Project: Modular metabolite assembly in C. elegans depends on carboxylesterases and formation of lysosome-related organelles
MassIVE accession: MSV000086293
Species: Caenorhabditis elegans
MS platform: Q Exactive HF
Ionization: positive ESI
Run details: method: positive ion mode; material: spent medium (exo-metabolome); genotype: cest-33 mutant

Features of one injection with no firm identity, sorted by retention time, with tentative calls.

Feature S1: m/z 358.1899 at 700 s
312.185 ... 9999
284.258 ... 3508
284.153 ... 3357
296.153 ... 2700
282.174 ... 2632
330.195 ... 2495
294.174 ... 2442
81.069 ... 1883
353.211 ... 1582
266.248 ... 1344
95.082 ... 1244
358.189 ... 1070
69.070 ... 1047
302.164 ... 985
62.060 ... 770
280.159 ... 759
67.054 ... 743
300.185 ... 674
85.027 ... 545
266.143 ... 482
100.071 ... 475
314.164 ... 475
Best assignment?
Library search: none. No formula scored well. Small ions: 81.069 C6H9+, 69.070 C5H9+, 67.054 C5H7+.

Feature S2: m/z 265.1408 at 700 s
265.141 ... 9999 (C13H22NaO4+ precursor)
221.151 ... 1504 (C12H22NaO2+)
195.149 ... 1272
125.069 ... 545
128.952 ... 450
95.082 ... 323
81.069 ... 322 (C6H9+)
170.996 ... 294
91.052 ... 291
99.040 ... 281
161.096 ... 265 (C11H13O+)
122.069 ... 241
189.091 ... 241
120.042 ... 236
95.046 ... 231 (C4H8NaO+)
93.066 ... 221
69.070 ... 218 (C5H9+)
221.117 ... 209
109.097 ... 207
145.101 ... 198 (C11H13+)
79.054 ... 189 (C6H7+)
205.086 ... 183
Identity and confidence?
Ion formula probably C13H22NaO4+. The call may need more than this one scan.

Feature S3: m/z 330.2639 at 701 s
62.060 ... 9999 (C2H8NO+)
294.243 ... 3364
95.082 ... 1265
81.069 ... 962 (C6H9+)
67.054 ... 914 (C5H7+)
312.253 ... 822
93.067 ... 644
121.099 ... 560
64.978 ... 501
292.188 ... 475
233.190 ... 471
286.178 ... 453
79.054 ... 452 (C6H7+)
135.116 ... 408 (C10H15+)
215.180 ... 398
254.212 ... 393
90.974 ... 391
107.081 ... 388
109.097 ... 378
91.052 ... 374
105.065 ... 370
69.070 ... 355
What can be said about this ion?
A weak lead: NAE 16:1;O2, C18H35NO4, [M+H]+.

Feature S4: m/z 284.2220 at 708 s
62.060 ... 9999 (C2H8NO+)
121.099 ... 2907
266.211 ... 2264 (C16H28NO2+)
79.054 ... 1932 (C6H7+)
93.067 ... 1904
205.159 ... 1881 (C14H21O+)
81.069 ... 1836 (C6H9+)
187.148 ... 1753 (C14H19+)
67.054 ... 1743 (C5H7+)
95.082 ... 1567
284.221 ... 1550 (C16H30NO3+ precursor)
105.065 ... 1499
107.081 ... 1373
163.148 ... 1085 (C12H19+)
109.097 ... 881
145.101 ... 730 (C11H13+)
133.100 ... 713 (C10H13+)
252.047 ... 688
131.085 ... 675 (C10H11+)
91.052 ... 646
106.069 ... 641
128.984 ... 604
Annotation?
C16H30NO3+; most likely C16H29NO3 as [M+H]+. No structure assigned.

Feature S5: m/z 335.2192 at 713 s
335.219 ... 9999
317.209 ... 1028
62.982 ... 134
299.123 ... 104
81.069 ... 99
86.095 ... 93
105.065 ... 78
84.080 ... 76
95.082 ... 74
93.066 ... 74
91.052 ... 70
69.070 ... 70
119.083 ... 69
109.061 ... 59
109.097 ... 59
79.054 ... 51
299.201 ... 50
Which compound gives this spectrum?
Ion formula probably C18H32NaO4+.

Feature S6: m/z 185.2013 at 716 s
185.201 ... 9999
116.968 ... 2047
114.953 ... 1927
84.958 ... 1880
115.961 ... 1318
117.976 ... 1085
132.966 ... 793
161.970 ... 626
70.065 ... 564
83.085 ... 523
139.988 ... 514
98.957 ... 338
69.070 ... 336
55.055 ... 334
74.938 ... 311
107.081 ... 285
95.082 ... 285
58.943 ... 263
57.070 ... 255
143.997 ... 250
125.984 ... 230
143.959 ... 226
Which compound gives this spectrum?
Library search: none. No formula scored well. Small ions: 83.085 C6H11+, 70.065 C4H8N+, 69.070 C5H9+. Possible markers: 70.065 (proline immonium).

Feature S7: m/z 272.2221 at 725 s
62.060 ... 9999 (C2H8NO+)
254.211 ... 6933 (C15H28NO2+)
272.222 ... 1964 (C15H30NO3+ precursor)
95.082 ... 1355
255.196 ... 1254
229.180 ... 1094 (C13H25O3+)
109.097 ... 948
83.085 ... 929 (C6H11+)
81.069 ... 737 (C6H9+)
69.070 ... 678 (C5H9+)
55.055 ... 412 (C4H7+)
175.148 ... 381
67.054 ... 378
165.164 ... 337
84.959 ... 323
144.044 ... 304
93.067 ... 270
105.065 ... 230
119.083 ... 216
71.049 ... 202
123.114 ... 185
192.911 ... 185
What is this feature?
C15H30NO3+; most likely C15H29NO3 as [M+H]+. No structure assigned.
Chance of each structure for C15H29NO3 [M+H]+: CC(=O)CCCCCCCCCCC(=O)NCCO (in silico), p=14%; something else, p=86%

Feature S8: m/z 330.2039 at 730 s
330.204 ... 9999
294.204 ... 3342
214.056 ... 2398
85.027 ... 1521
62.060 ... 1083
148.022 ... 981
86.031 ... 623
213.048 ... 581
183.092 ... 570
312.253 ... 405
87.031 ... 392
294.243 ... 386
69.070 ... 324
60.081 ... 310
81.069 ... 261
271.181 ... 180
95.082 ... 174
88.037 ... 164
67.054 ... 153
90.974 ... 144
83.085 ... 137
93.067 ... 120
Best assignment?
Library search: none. No formula scored well. Small ions: 81.069 C6H9+, 69.070 C5H9+.

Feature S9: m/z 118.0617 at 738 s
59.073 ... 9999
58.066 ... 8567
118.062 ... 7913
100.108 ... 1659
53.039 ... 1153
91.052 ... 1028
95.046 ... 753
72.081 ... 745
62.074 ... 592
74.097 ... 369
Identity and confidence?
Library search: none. No formula scored well. Losses from the precursor: HCN to 91.052.

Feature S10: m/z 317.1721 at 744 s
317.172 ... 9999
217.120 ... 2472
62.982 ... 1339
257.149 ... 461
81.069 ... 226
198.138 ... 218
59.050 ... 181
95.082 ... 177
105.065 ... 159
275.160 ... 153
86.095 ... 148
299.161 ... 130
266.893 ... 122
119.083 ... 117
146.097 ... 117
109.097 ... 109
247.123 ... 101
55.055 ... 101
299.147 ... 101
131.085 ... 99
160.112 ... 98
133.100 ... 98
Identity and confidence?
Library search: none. No formula scored well. Losses from the precursor: C2H4O2 to 257.149. Small ions: 105.065 C3H9N2O2+, 81.069 C6H9+.

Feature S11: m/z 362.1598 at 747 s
118.062 ... 9999
83.049 ... 6069 (C5H7O+)
55.055 ... 1527 (C4H7+)
160.076 ... 1467 (C10H10NO+)
226.086 ... 1300 (C14H12NO2+)
130.064 ... 889 (C9H8N+)
85.027 ... 850 (C4H5O2+)
90.974 ... 814
101.055 ... 790
120.042 ... 756
91.052 ... 553
198.091 ... 433 (C13H12NO+)
81.033 ... 343
158.964 ... 320
158.060 ... 315
127.037 ... 311
185.081 ... 304
245.102 ... 292
227.091 ... 290
244.097 ... 267
103.034 ... 249
59.049 ... 238
What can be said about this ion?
Tentatively CC=C(C)C(=O)OCC1OC(n2ccc3ccccc32)C(O)C(O)C1O or a related isomer (C19H23NO6, [M+H]+).
Chance of each structure for C19H23NO6 [M+H]+: CC=C(C)C(=O)OCC1OC(n2ccc3ccccc32)C(O)C(O)C1O, p=38%; something else, p=62%

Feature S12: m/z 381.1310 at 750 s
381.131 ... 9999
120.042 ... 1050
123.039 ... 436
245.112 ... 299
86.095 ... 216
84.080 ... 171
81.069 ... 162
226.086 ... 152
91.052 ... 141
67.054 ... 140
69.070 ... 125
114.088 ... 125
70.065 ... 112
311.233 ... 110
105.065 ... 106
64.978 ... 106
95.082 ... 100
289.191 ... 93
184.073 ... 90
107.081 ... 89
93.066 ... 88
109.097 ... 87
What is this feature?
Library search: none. No formula scored well. Small ions: 107.081 C3H11N2O2+, 105.065 C3H9N2O2+, 81.069 C6H9+.

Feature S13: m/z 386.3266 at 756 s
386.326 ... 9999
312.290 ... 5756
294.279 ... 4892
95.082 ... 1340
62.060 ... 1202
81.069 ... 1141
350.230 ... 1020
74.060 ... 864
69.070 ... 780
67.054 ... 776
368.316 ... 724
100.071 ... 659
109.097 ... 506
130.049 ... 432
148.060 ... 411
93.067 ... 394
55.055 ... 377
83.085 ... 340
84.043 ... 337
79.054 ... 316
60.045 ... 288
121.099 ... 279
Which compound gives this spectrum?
The ion is C22H44NO4+.

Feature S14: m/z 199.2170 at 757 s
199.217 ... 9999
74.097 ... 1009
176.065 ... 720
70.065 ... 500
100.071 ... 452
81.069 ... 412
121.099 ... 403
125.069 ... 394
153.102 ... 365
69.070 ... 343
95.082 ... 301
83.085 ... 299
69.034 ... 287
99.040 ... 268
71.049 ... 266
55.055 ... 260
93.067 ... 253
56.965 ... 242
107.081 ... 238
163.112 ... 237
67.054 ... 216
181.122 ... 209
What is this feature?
Ion formula probably C12H27N2+.

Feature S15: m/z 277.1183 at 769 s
175.087 ... 9999 (C10H11N2O+)
217.097 ... 9623 (C12H13N2O2+)
245.092 ... 8417 (C13H13N2O3+)
263.103 ... 3986 (C13H15N2O4+)
157.076 ... 1566 (C10H9N2+)
173.107 ... 1515 (C11H13N2+)
205.097 ... 1512 (C11H13N2O2+)
277.118 ... 1431 (C14H17N2O4+ precursor)
203.082 ... 1089 (C11H11N2O2+)
159.092 ... 1025 (C10H11N2+)
109.097 ... 1006
233.092 ... 981 (C12H13N2O3+)
84.958 ... 951
173.071 ... 903 (C10H9N2O+)
219.076 ... 870 (C11H11N2O3+)
93.066 ... 863 (C2H9N2O2+)
81.069 ... 719 (C6H9+)
107.081 ... 620 (C3H11N2O2+)
121.099 ... 600
158.084 ... 600
187.086 ... 579 (C11H11N2O+)
230.957 ... 568
Annotation?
C14H17N2O4+; most likely C14H16N2O4 as [M+H]+. No structure assigned.

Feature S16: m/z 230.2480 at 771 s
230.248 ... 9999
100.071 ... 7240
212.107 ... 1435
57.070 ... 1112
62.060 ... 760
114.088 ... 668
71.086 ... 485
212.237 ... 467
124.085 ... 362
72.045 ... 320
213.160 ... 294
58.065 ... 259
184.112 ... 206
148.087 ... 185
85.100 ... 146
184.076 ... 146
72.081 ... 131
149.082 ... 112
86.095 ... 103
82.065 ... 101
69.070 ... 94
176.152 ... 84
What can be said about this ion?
C14H32NO+; most likely C14H31NO as [M+H]+. No structure assigned.

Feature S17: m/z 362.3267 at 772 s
362.327 ... 9999 (C20H44NO4+ precursor)
58.065 ... 1820 (C3H8N+)
102.086 ... 1312
90.974 ... 729
57.070 ... 707 (C4H9+)
75.044 ... 567 (C3H7O2+)
176.165 ... 443 (C9H22NO2+)
71.086 ... 434 (C5H11+)
158.964 ... 367
84.080 ... 364 (C5H10N+)
57.034 ... 197 (C3H5O+)
232.227 ... 170 (C13H30NO2+)
120.099 ... 166
86.095 ... 99 (C5H12N+)
91.052 ... 77
226.952 ... 77
120.042 ... 77
Best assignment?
C20H44NO4+; most likely C20H44NO4 as [M]+. No structure assigned.

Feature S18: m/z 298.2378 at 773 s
62.060 ... 9999 (C2H8NO+)
280.227 ... 6064
238.217 ... 4914 (C15H28NO+)
298.238 ... 1993 (C17H32NO3+ precursor)
81.069 ... 1919 (C6H9+)
95.082 ... 1349
161.132 ... 1185 (C12H17+)
109.097 ... 934
201.164 ... 892 (C15H21+)
93.066 ... 890
69.070 ... 821 (C5H9+)
281.211 ... 713
121.098 ... 675
237.185 ... 673 (C15H25O2+)
67.054 ... 642 (C5H7+)
105.065 ... 611
83.085 ... 584 (C6H11+)
107.081 ... 546
55.055 ... 528 (C4H7+)
145.101 ... 500 (C11H13+)
119.083 ... 467
135.116 ... 461 (C10H15+)
What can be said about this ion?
A weak lead: NAE 15:2;O, C17H31NO3, [M+H]+.

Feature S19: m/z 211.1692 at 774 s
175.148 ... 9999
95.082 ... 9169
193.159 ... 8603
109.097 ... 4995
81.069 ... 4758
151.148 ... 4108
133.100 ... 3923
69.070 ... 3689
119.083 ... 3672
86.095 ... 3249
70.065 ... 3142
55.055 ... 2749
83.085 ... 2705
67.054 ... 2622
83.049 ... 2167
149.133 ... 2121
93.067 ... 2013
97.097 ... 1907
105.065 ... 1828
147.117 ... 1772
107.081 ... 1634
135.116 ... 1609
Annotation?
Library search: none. No formula scored well. Losses from the precursor: H2O to 193.159, 2 H2O to 175.148, C2H4O2 to 151.148. Small ions: 83.085 C6H11+, 83.049 C5H7O+, 81.069 C6H9+, 69.070 C5H9+, 67.054 C5H7+.

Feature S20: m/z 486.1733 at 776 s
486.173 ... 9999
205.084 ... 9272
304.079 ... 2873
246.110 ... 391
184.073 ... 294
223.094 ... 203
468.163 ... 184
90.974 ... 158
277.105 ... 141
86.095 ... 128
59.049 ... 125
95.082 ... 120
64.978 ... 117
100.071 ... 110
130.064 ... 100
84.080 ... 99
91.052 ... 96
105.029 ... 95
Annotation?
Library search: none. No formula scored well.

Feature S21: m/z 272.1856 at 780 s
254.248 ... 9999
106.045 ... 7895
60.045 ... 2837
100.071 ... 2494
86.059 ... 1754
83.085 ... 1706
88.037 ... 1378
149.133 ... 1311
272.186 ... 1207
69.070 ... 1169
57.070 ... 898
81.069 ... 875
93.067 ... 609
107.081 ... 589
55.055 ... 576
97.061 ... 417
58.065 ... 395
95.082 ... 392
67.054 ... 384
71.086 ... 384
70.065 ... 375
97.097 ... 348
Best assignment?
C14H26NO4+; most likely C14H25NO4 as [M+H]+. No structure assigned. Much of the strong signal is not assigned to this ion.

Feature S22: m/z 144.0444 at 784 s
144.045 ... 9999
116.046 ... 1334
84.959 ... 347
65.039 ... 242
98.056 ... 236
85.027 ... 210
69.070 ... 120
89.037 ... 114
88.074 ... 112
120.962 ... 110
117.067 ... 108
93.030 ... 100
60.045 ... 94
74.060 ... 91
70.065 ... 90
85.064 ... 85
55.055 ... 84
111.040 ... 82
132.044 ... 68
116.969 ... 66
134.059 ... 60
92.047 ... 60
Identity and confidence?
The ion is C9H6NO+.
